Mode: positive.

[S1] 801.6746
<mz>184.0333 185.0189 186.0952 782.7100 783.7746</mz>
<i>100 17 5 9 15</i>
Best ion formula, uncertain: C46H92N2O6P+. The selected precursor is its M+2 isotope peak. Observed at 1381 s.

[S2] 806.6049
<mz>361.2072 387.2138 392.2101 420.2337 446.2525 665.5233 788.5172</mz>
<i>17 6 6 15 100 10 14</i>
Composition C47H85NO7P+; not identified further. This scan alone may not settle the call. Observed at 1384 s.

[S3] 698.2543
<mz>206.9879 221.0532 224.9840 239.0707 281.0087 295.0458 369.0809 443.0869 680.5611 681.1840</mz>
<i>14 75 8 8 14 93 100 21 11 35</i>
Likely siloxane background ion. This scan alone may not settle the call. Observed at 1386 s.

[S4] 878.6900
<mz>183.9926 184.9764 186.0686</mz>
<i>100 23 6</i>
Best ion formula, uncertain: C52H95NO7P+. The selected precursor is its M+2 isotope peak. Observed at 1388 s.

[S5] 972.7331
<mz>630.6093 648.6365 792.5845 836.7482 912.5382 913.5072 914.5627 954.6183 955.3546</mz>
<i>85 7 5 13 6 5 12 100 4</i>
Best ion formula, uncertain: C54H102NO13+. Observed at 1390 s.

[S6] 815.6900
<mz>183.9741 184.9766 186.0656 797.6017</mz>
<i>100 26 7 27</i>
Best ion formula, uncertain: C47H94N2O6P+. The selected precursor is its M+2 isotope peak. Observed at 1392 s.

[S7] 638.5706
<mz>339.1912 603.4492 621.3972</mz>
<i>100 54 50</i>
Best ion formula, uncertain: C39H76NO5+. This scan alone may not settle the call. Some main peaks are unassigned, so the spectrum may be mixed. Observed at 1402 s.

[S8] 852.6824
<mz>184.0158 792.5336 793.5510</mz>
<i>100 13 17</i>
<ann>"C7H7NO3P+" "" ""</ann>
Best ion formula, uncertain: C50H95NO7P+. Observed at 1403 s.

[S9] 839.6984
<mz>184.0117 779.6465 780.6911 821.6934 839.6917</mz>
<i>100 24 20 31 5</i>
Best ion formula, uncertain: C49H96N2O6P+. This scan alone may not settle the call. Observed at 1406 s.

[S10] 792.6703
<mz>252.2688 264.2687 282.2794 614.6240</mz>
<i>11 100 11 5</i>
<ann>"C17H34N+" "C18H34N+" "C18H36NO+" "C42H80NO+"</ann>
Likely the lipid HexCer 42:2;O2 (C48H91NO8, [M+H-H2O]+). Observed at 1411 s.

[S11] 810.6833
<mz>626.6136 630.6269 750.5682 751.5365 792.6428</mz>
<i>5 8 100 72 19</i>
Best ion formula, uncertain: C48H92NO8+. This scan alone may not settle the call. Some main peaks are unassigned, so the spectrum may be mixed. Observed at 1411 s.

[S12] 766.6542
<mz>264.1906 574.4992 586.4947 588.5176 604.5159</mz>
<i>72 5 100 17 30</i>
Composition C46H88NO7+; not identified further. This scan alone may not settle the call. Observed at 1413 s.

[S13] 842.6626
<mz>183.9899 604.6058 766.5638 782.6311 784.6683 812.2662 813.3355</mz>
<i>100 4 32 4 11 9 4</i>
Best ion formula, uncertain: C48H93NO8P+. This scan alone may not settle the call. Some main peaks are unassigned, so the spectrum may be mixed. Observed at 1415 s.

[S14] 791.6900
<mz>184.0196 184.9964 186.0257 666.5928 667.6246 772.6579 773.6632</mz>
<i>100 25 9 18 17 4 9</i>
Best ion formula, uncertain: C45H94N2O6P+. The selected precursor is its M+2 isotope peak. Observed at 1420 s.

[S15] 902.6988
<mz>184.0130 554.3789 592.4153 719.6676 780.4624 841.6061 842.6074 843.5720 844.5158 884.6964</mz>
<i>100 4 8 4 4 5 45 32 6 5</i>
Best ion formula, uncertain: C54H97NO7P+. This scan alone may not settle the call. Observed at 1422 s.

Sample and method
Species: Homo sapiens
Instrument: LTQ Velos ETD
Run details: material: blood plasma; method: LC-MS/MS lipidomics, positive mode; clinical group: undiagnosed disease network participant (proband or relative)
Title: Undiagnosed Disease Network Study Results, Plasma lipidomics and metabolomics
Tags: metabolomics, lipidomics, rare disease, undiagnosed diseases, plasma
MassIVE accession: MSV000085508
